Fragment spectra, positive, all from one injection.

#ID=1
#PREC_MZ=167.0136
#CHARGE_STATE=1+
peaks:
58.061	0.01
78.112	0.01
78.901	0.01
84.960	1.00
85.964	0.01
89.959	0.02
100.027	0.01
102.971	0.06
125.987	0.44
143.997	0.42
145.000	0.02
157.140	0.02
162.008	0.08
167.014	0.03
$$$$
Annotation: Likely inorganic or metal-containing ion. (p = 0.80). RT = 20.9 min

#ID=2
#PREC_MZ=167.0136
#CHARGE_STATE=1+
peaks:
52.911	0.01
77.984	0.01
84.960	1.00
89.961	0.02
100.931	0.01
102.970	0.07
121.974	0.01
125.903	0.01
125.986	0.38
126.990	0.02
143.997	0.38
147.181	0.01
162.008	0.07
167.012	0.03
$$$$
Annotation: Likely inorganic or metal-containing ion. (p = 0.80). RT = 20.3 min

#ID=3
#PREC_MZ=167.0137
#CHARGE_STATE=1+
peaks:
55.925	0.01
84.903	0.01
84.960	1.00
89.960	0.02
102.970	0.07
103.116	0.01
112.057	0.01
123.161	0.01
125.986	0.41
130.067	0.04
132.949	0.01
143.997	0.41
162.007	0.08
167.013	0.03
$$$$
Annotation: Likely inorganic or metal-containing ion. (p = 0.80). RT = 21.6 min

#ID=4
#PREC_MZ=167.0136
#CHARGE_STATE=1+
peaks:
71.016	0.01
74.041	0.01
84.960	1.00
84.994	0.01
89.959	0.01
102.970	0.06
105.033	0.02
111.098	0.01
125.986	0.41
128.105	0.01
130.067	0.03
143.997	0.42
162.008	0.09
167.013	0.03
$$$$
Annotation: Likely inorganic or metal-containing ion. (p = 0.80). RT = 20.0 min

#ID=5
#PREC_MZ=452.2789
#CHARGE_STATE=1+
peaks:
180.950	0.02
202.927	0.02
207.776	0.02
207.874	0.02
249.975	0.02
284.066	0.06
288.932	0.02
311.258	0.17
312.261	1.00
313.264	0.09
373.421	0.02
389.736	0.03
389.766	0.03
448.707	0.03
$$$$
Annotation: Tentative composition C21H43NO7P+. RT = 20.2 min

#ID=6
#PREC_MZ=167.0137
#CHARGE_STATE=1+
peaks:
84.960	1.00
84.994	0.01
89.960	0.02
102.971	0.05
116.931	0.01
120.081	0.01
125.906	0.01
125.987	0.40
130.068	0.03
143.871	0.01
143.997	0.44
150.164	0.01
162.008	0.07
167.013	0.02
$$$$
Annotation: Likely inorganic or metal-containing ion. (p = 0.80). RT = 21.3 min

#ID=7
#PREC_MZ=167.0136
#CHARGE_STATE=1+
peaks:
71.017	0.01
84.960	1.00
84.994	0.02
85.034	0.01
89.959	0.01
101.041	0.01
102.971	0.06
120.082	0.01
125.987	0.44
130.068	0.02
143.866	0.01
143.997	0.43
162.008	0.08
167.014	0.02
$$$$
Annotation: Likely inorganic or metal-containing ion. (p = 0.80). RT = 21.5 min

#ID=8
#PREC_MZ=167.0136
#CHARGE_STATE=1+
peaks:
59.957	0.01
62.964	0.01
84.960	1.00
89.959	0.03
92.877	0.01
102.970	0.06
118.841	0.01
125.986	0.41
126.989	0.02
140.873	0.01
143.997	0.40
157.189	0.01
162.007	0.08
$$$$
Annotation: Likely inorganic or metal-containing ion. (p = 0.80). RT = 20.3 min

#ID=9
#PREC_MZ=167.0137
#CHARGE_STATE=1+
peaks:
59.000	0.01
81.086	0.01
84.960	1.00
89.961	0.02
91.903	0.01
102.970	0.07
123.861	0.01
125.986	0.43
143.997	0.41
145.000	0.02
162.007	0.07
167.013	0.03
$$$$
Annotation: Likely inorganic or metal-containing ion. (p = 0.80). RT = 21.6 min

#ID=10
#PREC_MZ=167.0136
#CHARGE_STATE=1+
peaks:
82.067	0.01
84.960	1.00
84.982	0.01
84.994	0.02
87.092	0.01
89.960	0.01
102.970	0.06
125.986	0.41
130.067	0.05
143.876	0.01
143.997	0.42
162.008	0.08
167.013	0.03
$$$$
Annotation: Likely inorganic or metal-containing ion. (p = 0.80). RT = 20.7 min

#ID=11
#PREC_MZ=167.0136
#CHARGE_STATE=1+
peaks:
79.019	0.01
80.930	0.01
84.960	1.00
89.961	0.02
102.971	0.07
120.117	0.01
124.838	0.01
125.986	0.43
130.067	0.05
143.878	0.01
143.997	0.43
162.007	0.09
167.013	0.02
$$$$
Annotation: Likely inorganic or metal-containing ion. (p = 0.80). RT = 20.6 min

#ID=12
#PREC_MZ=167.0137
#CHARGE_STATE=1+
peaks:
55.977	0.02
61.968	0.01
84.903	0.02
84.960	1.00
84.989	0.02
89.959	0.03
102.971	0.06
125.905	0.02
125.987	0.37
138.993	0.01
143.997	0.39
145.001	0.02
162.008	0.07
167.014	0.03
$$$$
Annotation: Likely inorganic or metal-containing ion. (p = 0.80). RT = 21.4 min

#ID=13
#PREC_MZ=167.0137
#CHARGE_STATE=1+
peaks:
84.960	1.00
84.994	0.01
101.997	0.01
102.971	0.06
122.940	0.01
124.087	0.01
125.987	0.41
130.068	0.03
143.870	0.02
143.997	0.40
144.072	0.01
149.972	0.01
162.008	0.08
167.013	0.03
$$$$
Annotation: Likely inorganic or metal-containing ion. (p = 0.80). RT = 21.4 min

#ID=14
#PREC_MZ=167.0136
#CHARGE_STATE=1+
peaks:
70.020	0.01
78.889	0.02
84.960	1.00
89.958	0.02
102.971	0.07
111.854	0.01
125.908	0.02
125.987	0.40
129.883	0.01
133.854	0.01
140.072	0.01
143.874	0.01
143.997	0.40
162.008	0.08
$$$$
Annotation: Likely inorganic or metal-containing ion. (p = 0.80). RT = 21.0 min

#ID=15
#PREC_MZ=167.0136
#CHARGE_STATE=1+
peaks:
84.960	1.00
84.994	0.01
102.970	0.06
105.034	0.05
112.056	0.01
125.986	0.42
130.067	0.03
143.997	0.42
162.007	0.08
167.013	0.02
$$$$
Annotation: Likely inorganic or metal-containing ion. (p = 0.80). RT = 20.0 min

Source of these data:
Species: Pseudomonas
Sample: strain: KRD205
Project: Awakening ancient polar Actinobacteria: diversity, evolution and specialized metabolite potential
